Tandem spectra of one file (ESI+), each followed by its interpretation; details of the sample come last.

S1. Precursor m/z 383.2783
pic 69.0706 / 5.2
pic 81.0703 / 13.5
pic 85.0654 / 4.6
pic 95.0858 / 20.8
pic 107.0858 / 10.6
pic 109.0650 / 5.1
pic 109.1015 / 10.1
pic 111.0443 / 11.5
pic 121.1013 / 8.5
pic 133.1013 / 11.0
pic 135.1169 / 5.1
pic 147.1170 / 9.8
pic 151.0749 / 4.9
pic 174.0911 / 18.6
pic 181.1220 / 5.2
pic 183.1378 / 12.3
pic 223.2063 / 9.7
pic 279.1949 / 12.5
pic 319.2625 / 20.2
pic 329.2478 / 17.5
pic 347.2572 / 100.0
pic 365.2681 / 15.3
The ion is C22H39O5+. tR 4.3 min.

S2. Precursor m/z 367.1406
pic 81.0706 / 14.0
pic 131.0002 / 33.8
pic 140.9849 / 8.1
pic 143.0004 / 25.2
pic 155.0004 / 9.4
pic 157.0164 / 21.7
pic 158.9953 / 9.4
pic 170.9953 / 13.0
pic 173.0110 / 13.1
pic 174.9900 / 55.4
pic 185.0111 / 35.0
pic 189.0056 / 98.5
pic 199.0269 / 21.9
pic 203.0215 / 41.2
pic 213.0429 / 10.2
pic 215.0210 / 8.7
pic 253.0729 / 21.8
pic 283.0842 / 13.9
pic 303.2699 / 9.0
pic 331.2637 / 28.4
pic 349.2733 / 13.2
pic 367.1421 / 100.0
Low-mass fragments fit 81.0706 C6H9+. tR 4.4 min.

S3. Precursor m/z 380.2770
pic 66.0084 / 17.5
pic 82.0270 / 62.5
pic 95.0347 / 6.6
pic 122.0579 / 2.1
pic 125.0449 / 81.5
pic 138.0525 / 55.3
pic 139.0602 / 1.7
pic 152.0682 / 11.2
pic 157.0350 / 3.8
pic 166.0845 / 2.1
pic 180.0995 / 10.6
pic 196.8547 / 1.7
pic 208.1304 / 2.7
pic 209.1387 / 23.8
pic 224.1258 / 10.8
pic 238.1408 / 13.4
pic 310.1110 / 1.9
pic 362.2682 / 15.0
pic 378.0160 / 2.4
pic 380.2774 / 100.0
Formula candidates: C20H39NNaO4+ (score 0.15, explains 84%). Losses from the precursor: H2O to 362.2682. tR 4.4 min.

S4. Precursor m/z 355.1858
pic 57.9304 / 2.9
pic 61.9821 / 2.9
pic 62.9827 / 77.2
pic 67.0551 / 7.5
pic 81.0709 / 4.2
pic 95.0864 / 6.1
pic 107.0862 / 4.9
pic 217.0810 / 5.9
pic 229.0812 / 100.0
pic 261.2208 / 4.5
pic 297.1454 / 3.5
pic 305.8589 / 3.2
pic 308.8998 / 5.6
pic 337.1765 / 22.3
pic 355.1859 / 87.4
Losses from the precursor: H2O to 337.1765. Low-mass fragments fit 95.0864 C7H11+, 67.0551 C5H7+. tR 4.4 min.

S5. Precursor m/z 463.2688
pic 67.0551 / 13.0 = C5H7+
pic 69.0706 / 4.1 = C5H9+
pic 81.0703 / 15.0 = C6H9+
pic 83.0862 / 4.0 = C6H11+
pic 93.0703 / 2.6
pic 95.0861 / 19.5 = C7H11+
pic 105.0703 / 2.8
pic 107.0861 / 7.8 = C8H11+
pic 109.1016 / 9.5 = C8H13+
pic 119.0495 / 9.1 = C8H7O+
pic 119.0865 / 2.5
pic 121.1015 / 15.6 = C9H13+
pic 133.1009 / 2.5
pic 135.1169 / 11.8 = C10H15+
pic 147.0441 / 100.0 = C9H7O2+
pic 147.1178 / 3.2
pic 165.0549 / 25.9 = C9H9O3+
pic 217.1960 / 3.4
pic 235.2062 / 12.6 = C16H27O+
pic 263.2011 / 4.0 = C17H27O2+
pic 281.2113 / 43.0 = C17H29O3+ loss of C9H10O4
pic 377.9852 / 2.7
Ion C26H39O7+, likely [M+H]+ of C26H38O7; structure open. This scan alone may not settle the call. tR 4.6 min.

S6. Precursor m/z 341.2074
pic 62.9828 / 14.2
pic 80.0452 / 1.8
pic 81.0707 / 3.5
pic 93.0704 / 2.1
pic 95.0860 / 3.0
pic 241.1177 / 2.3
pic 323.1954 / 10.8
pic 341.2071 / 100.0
Low-mass fragments fit 95.0860 C7H11+, 93.0704 C7H9+, 81.0707 C6H9+. tR 4.6 min.

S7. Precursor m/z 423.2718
pic 50.9602 / 3.3
pic 81.0705 / 4.2 = C6H9+
pic 93.0707 / 3.9 = C7H9+
pic 95.0866 / 4.7 = C7H11+
pic 105.0702 / 5.7 = C8H9+
pic 109.0265 / 19.0 = C4H6NaO2+
pic 237.1470 / 5.9 = C12H22NaO3+ loss of C10H18O3
pic 279.1570 / 46.7 = C14H24NaO4+ loss of C8H16O2
pic 280.1645 / 74.3
pic 281.1732 / 47.6 = C14H26NaO4+ loss of C8H14O2
pic 302.1492 / 3.6
pic 377.9871 / 5.6
pic 378.0300 / 5.2
pic 423.2717 / 100.0 = C22H40NaO6+ (precursor)
Best ion formula, uncertain: C22H40NaO6+. tR 4.6 min.

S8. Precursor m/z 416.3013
pic 67.0552 / 7.9 = C5H7+
pic 69.0708 / 9.7 = C5H9+
pic 81.0707 / 10.6 = C6H9+
pic 83.0865 / 8.2 = C6H11+
pic 93.0704 / 8.9 = C7H9+
pic 95.0863 / 10.3 = C7H11+
pic 99.0810 / 7.7 = C6H11O+
pic 109.1015 / 8.7 = C8H13+
pic 123.1174 / 4.1 = C9H15+
pic 149.1329 / 26.8 = C11H17+
pic 159.1168 / 6.8 = C12H15+
pic 167.1432 / 15.1 = C11H19O+
pic 201.1494 / 7.2 = C11H21O3+
pic 213.1498 / 3.9
pic 231.1594 / 100.0 = C12H23O4+ loss of C10H19NO2
pic 243.1959 / 13.3 = C14H27O3+ loss of C8H15NO3
pic 249.1853 / 10.4
pic 267.1963 / 18.1 = C16H27O3+ loss of C6H15NO3
pic 285.2067 / 4.2 = C16H29O4+ loss of C6H13NO2
pic 327.2178 / 19.2 = C18H31O5+ loss of C4H11NO
pic 353.2699 / 11.7 = C21H37O4+ loss of CH5NO2
pic 381.2641 / 7.4 = C22H37O5+ loss of H2O + NH3
Best ion formula, uncertain: C22H42NO6+. tR 4.9 min.

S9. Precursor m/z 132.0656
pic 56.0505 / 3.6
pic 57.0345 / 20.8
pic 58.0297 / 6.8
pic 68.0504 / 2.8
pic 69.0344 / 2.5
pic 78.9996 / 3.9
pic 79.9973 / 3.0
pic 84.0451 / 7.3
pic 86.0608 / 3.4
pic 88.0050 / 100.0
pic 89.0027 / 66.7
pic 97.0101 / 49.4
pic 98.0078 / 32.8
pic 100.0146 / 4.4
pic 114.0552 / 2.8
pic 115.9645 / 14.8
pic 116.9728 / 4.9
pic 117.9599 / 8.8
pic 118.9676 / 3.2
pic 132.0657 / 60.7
Best ion formula, uncertain: C5H10NO3+. Some main peaks are unassigned, so the spectrum may be mixed. tR 5.1 min.

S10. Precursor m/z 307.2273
pic 55.0553 / 44.3 = C4H7+
pic 67.0552 / 54.0 = C5H7+
pic 79.0552 / 96.3 = C6H7+
pic 81.0708 / 47.2 = C6H9+
pic 83.0501 / 35.1 = C5H7O+
pic 83.0865 / 25.4 = C6H11+
pic 91.0551 / 27.0 = C7H7+
pic 93.0708 / 77.5 = C7H9+
pic 95.0865 / 28.8 = C7H11+
pic 97.1021 / 66.0 = C7H13+
pic 105.0706 / 47.0 = C8H9+
pic 107.0499 / 41.3 = C7H7O+
pic 107.0863 / 100.0 = C8H11+
pic 109.1020 / 26.6 = C8H13+ loss of C11H18O3
pic 119.0860 / 39.1 = C9H11+ loss of C10H20O3
pic 121.1020 / 34.7 = C9H13+ loss of C10H18O3
pic 125.0967 / 75.6 = C8H13O+ loss of C11H18O2
pic 133.1015 / 30.5 = C10H13+ loss of C9H18O3
pic 147.1173 / 29.0 = C11H15+ loss of C8H16O3
pic 149.0967 / 95.8 = C10H13O+ loss of C9H18O2
pic 203.1282 / 60.6
pic 275.2013 / 100.0 = C18H27O2+ loss of CH4O
A weak lead: FA 18:4;O methyl ester, C19H30O3, [M+H]+. tR 5.3 min.

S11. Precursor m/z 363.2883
pic 51.0647 / 1.8
pic 77.0768 / 2.3
pic 85.0659 / 2.6 = C5H9O+
pic 89.0606 / 21.9
pic 133.0864 / 8.8
pic 195.1235 / 11.4
pic 363.2878 / 100.0 = C21H40NaO3+ (precursor)
Best ion formula, uncertain: C21H40NaO3+. Another ion of the same compound would help confirm this. tR 5.4 min.

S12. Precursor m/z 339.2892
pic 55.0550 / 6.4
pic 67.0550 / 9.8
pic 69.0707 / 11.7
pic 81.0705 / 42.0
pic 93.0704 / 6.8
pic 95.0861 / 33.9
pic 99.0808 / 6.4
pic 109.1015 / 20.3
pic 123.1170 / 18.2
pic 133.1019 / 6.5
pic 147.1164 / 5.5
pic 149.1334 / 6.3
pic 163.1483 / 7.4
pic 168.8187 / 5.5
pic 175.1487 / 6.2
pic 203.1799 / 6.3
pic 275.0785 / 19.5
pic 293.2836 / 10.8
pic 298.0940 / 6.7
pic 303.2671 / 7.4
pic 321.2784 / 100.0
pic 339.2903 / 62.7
Losses from the precursor: CH2O2 to 293.2836. Low-mass fragments fit 163.1483 C12H19+, 149.1334 C11H17+, 133.1019 C10H13+, 123.1170 C9H15+, 109.1015 C8H13+, 99.0808 C6H11O+, 95.0861 C7H11+, 93.0704 C7H9+, 81.0705 C6H9+, 69.0707 C5H9+, 67.0550 C5H7+, 55.0550 C4H7+. tR 5.5 min.

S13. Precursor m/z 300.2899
pic 57.0709 / 12.2 = C4H9+
pic 62.0610 / 100.0 = C2H8NO+
pic 71.0864 / 9.8 = C5H11+
pic 81.0706 / 2.7
pic 85.1019 / 3.7
pic 95.0861 / 5.2 = C7H11+
pic 109.1019 / 2.2
pic 282.2795 / 4.8 = C18H36NO+ loss of H2O
pic 283.2634 / 11.2 = C18H35O2+ loss of NH3
pic 300.2900 / 28.7 = C18H38NO2+ (precursor)
[M+H]+ of C18H37NO2; probably Palmitoylethanolamide, CCCCCCCCCCCCCCCC(=O)NCCO or a near isomer. tR 5.6 min.
Structure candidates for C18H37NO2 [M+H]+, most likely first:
- Palmitoylethanolamide, CCCCCCCCCCCCCCCC(=O)NCCO: 0.88
- other: 0.12

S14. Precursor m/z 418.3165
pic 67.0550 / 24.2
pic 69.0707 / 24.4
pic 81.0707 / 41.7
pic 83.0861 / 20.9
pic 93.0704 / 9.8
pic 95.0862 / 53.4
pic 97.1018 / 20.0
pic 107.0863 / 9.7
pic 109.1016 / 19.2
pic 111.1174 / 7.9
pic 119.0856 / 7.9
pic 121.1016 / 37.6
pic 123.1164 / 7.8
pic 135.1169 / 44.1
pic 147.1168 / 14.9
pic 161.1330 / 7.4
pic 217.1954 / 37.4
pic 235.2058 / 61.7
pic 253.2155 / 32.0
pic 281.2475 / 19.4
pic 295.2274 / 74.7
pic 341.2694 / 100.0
Formula candidates: C22H44NO6+ (score 0.50, explains 80%). Assuming C22H44NO6+: assigned ions: 341.2694 C20H37O4+, 281.2475 C18H33O2+, 217.1954 C16H25+, 161.1330 C12H17+, 147.1168 C11H15+, 135.1169 C10H15+, 123.1164 C9H15+, 121.1016 C9H13+, 119.0856 C9H11+, 111.1174 C8H15+, 109.1016 C8H13+, 107.0863 C8H11+, 97.1018 C7H13+, 95.0862 C7H11+, 93.0704 C7H9+, 83.0861 C6H11+, 81.0707 C6H9+, 69.0707 C5H9+, 67.0550 C5H7+. tR 5.6 min.

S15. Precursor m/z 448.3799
pic 57.0710 / 7.6 = C4H9+
pic 69.0709 / 19.7 = C5H9+
pic 81.0708 / 15.7 = C6H9+
pic 89.0604 / 18.1
pic 93.0707 / 9.0 = C7H9+
pic 95.0864 / 34.3 = C7H11+
pic 107.0862 / 30.7 = C8H11+
pic 109.1019 / 18.5 = C8H13+
pic 119.0862 / 15.5 = C9H11+
pic 121.1017 / 27.1 = C9H13+
pic 133.0863 / 8.1
pic 133.1014 / 20.7 = C10H13+
pic 135.1174 / 16.9 = C10H15+
pic 147.1174 / 17.3 = C11H15+
pic 161.0965 / 19.3 = C11H13O+
pic 219.2108 / 13.8 = C16H27+
pic 273.2215 / 22.1 = C19H29O+ loss of C9H21NO2
pic 283.2062 / 8.6
pic 340.2118 / 7.2
pic 395.3318 / 32.8 = C28H43O+ loss of 2 H2O + NH3
pic 413.3422 / 100.0 = C28H45O2+ loss of H2O + NH3
pic 431.3524 / 39.9 = C28H47O3+ loss of NH3
Best ion formula, uncertain: C28H50NO3+. tR 5.6 min.
Structure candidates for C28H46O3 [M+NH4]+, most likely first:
- C=C1C(=CC=C2CCCC3(C)C2CCC3C(C)CCCC(C)(C)O)CC(O)CC1CO: 0.06
- C=C1C(=CC=C2CCCC3(C)C2CCC3C(C)CCCC(C)(O)CC)CC(O)CC1O: 0.04
- other: 0.90

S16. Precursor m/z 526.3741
pic 57.0707 / 4.3 = C4H9+
pic 81.0706 / 2.4
pic 85.0654 / 2.1
pic 89.0605 / 46.0
pic 93.0705 / 2.4
pic 133.0863 / 21.6
pic 137.0598 / 2.2
pic 151.1118 / 2.1
pic 177.1121 / 5.9
pic 197.1175 / 100.0 = C11H17O3+
pic 277.2148 / 4.3
pic 327.2016 / 28.2
pic 457.3316 / 7.5
pic 509.4062 / 5.1
Best ion formula, uncertain: C29H52NO7+. tR 5.8 min.

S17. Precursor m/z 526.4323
pic 57.0708 / 6.6 = C4H9+
pic 67.0550 / 4.0 = C5H7+
pic 79.0550 / 2.2
pic 81.0707 / 3.7
pic 85.0656 / 3.6
pic 89.0605 / 57.8
pic 93.0707 / 3.1
pic 95.0860 / 3.4
pic 123.1173 / 2.6
pic 133.0861 / 28.4
pic 137.0597 / 3.6
pic 151.1118 / 2.0
pic 177.1120 / 3.9
pic 181.1224 / 3.3
pic 197.1174 / 100.0 = C11H17O3+
pic 277.2164 / 2.0
pic 327.2013 / 44.6 = C14H31O8+ loss of C13H29N
pic 378.0165 / 2.4
pic 457.3322 / 2.1
pic 509.4059 / 3.0
pic 526.4263 / 7.9
Best ion formula, uncertain: C27H60NO8+. This spectrum alone may not be enough to confirm it. tR 5.9 min.

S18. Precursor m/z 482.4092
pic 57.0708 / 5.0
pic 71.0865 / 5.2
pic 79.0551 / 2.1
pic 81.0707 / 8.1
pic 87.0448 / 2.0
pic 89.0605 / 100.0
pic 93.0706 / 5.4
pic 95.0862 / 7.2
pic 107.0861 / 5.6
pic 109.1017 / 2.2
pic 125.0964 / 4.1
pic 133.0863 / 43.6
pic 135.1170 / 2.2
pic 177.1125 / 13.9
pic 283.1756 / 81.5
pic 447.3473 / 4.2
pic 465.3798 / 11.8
Low-mass fragments fit 133.0863 C6H13O3+, 107.0861 C8H11+, 95.0862 C7H11+, 93.0706 C7H9+, 89.0605 C4H9O2+, 81.0707 C6H9+, 71.0865 C5H11+. tR 5.9 min.

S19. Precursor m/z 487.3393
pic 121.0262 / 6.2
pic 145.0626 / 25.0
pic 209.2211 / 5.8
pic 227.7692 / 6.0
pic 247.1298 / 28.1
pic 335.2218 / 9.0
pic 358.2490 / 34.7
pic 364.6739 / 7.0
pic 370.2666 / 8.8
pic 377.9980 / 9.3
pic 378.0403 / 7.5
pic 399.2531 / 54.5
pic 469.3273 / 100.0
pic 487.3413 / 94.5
Best ion formula, uncertain: C28H48NaO5+. tR 5.9 min.

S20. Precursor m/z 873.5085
pic 160.8304 / 2.9
pic 545.4165 / 27.1 = C41H53+
pic 709.4693 / 34.2
pic 873.5112 / 100.0 = C50H74NaO11+ (precursor)
Ion C50H74NaO11+, likely [M+Na]+ of C50H74O11; structure open. Another ion of the same compound would help confirm this. tR 6.0 min.

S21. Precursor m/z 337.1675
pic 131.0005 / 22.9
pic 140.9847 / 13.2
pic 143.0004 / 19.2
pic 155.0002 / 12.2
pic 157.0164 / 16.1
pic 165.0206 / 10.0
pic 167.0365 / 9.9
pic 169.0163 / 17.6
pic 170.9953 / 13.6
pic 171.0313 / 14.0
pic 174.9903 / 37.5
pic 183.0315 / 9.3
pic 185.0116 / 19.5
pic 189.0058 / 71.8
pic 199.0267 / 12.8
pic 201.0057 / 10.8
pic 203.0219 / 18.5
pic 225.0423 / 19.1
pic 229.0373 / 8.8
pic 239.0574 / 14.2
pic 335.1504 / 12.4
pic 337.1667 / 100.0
Likely metal adduct ion. tR 6.0 min.

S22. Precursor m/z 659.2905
pic 81.0710 / 3.2 = C6H9+
pic 89.0609 / 20.3
pic 93.0706 / 2.6 = C7H9+
pic 95.0866 / 4.7 = C7H11+
pic 132.9228 / 2.4
pic 133.0869 / 10.2
pic 455.2027 / 2.5
pic 460.2857 / 9.3
pic 519.0518 / 2.6
pic 531.3920 / 2.5
pic 659.2914 / 100.0 = C33H50NaO8P2+ (precursor)
[M+Na]+ of C33H50O8P2; best candidate, uncertain: CC(C)(C)c1ccc(OP2(=O)OCC3(CO2)COP(=O)(Oc2ccc(C(C)(C)C)cc2C(C)(C)C)OC3)c(C(C)(C)C)c1. Another ion of the same compound would help confirm this. tR 6.1 min.

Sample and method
Sample origin: Solanum melongena
Mass spectrometer: Q Exactive
Study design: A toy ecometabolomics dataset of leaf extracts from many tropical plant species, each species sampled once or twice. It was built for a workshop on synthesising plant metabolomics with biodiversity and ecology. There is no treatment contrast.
Sample metadata: material: leaves; extract: ethyl acetate (100%); method: Q Exactive, reverse phase C18, ESI positive
Dataset: sdiv ecometabolomics toydataset
